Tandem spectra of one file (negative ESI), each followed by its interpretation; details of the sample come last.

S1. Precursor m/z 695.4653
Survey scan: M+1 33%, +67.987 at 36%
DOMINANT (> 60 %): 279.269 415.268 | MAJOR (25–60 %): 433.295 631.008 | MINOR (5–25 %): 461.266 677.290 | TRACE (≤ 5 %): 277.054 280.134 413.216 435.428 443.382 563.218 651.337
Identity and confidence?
Ion C39H68O8P-, likely [M-H]- of C39H69O8P; structure open. A better scan would help confirm this. It comes off at 90.0 min. CE 35.

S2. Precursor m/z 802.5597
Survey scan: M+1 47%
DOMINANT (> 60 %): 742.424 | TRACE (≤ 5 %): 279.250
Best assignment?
Best ion formula, uncertain: C43H81NO10P-. A better scan would help confirm this. Much of the strong signal is not assigned to this ion. It comes off at 95.5 min. CE 35.

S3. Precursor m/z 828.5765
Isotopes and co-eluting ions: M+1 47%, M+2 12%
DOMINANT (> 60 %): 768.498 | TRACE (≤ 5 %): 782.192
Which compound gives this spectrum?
Tentatively the lipid PC 36:3 (C44H82NO8P, [M+HCOO]-). It comes off at 90.3 min. CE 35.

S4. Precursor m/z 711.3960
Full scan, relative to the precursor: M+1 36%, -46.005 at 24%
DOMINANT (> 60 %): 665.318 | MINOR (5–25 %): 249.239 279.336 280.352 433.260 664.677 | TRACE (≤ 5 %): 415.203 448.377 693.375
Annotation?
The ion is C37H59O13-. A better scan would help confirm this. Much of the strong signal is not assigned to this ion. It comes off at 92.5 min. CE 35.

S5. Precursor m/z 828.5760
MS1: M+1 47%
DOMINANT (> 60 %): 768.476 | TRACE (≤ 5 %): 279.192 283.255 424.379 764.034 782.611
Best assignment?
Best ion formula, uncertain: C45H83NO10P-. Much of the strong signal is not assigned to this ion. It comes off at 88.7 min. CE 35.

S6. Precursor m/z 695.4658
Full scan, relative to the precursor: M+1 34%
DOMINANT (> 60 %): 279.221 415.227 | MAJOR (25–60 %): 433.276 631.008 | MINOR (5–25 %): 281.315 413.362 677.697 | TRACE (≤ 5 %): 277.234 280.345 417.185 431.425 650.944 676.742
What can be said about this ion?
The ion is C39H68O8P-. A better scan would help confirm this. Much of the strong signal is not assigned to this ion. It comes off at 90.9 min. CE 35.

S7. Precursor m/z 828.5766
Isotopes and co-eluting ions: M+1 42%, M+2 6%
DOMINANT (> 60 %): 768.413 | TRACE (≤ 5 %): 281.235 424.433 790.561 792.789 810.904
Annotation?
Best ion formula, uncertain: C45H83NO10P-. Much of the strong signal is not assigned to this ion. It comes off at 101.1 min. CE 35.

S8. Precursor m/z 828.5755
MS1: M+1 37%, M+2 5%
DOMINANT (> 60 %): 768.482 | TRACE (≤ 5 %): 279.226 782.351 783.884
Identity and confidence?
Best ion formula, uncertain: C45H83NO10P-. Much of the strong signal is not assigned to this ion. It comes off at 91.9 min. CE 35.

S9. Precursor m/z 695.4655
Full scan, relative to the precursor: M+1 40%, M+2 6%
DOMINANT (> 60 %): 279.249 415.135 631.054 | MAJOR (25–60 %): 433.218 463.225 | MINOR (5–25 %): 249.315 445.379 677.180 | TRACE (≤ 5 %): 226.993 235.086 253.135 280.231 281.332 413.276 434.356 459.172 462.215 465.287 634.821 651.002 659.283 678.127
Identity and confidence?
The ion is C39H68O8P-. A better scan would help confirm this. Much of the strong signal is not assigned to this ion. It comes off at 89.0 min. CE 35.

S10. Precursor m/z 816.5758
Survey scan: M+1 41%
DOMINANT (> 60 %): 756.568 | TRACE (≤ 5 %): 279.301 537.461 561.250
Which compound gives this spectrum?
Best ion formula, uncertain: C44H83NO10P-. It comes off at 88.9 min. CE 35.

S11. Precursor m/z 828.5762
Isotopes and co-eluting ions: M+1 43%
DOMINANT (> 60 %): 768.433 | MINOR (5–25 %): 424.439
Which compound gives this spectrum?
Best ion formula, uncertain: C45H83NO10P-. Much of the strong signal is not assigned to this ion. It comes off at 100.3 min. CE 35.

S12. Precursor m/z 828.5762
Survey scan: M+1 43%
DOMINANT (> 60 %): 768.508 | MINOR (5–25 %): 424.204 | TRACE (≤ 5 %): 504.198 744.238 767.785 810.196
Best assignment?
Best ion formula, uncertain: C45H83NO10P-. A better scan would help confirm this. Much of the strong signal is not assigned to this ion. It comes off at 99.4 min. CE 35.

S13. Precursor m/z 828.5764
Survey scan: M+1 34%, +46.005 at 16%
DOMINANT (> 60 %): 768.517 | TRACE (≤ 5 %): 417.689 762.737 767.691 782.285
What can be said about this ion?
Best ion formula, uncertain: C45H83NO10P-. It comes off at 93.5 min. CE 35.

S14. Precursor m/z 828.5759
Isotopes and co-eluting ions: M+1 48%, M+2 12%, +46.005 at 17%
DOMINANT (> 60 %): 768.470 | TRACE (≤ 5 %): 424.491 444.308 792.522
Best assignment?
Best ion formula, uncertain: C45H83NO10P-. Much of the strong signal is not assigned to this ion. It comes off at 97.2 min. CE 35.

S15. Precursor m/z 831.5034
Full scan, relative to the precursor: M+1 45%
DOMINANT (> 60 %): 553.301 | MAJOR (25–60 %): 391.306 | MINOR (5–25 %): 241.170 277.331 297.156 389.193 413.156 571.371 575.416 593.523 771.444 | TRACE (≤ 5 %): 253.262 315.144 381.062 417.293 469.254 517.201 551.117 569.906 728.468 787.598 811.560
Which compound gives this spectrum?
Best ion formula, uncertain: C43H76O13P-. A better scan would help confirm this. It comes off at 94.5 min. CE 35.

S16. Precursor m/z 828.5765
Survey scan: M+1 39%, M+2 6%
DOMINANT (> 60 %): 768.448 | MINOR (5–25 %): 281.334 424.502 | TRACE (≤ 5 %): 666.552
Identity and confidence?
Best ion formula, uncertain: C45H83NO10P-. Much of the strong signal is not assigned to this ion. It comes off at 98.5 min. CE 35.

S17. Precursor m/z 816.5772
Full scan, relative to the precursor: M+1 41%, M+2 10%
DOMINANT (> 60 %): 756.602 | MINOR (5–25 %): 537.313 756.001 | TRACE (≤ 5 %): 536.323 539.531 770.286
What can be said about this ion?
Best ion formula, uncertain: C44H83NO10P-. It comes off at 90.3 min. CE 35.

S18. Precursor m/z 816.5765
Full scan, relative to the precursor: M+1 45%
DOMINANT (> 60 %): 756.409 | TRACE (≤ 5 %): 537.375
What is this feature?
Best ion formula, uncertain: C44H83NO10P-. Much of the strong signal is not assigned to this ion. It comes off at 89.4 min. CE 35.

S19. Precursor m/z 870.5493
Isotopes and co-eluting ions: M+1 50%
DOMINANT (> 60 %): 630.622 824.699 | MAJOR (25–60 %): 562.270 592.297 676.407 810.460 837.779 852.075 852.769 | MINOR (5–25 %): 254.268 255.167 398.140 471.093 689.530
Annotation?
Best ion formula, uncertain: C46H81NO12P-. Much of the strong signal is not assigned to this ion. It comes off at 93.7 min. CE 35.

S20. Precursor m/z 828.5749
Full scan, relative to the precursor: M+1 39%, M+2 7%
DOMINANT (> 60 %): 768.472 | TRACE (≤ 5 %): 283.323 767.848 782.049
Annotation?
Best ion formula, uncertain: C45H83NO10P-. Much of the strong signal is not assigned to this ion. It comes off at 90.0 min. CE 35.

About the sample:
Listed for the study as a whole: Petroselinum crispum, blank sample
Acquired on: LTQ-FT (Thermo Fisher Scientific)
Sample: tissue: shoot; treatment: greenhouse grown, 34S labeled; cultivar: Paramount
Data set: LC-MS analysis of parsley
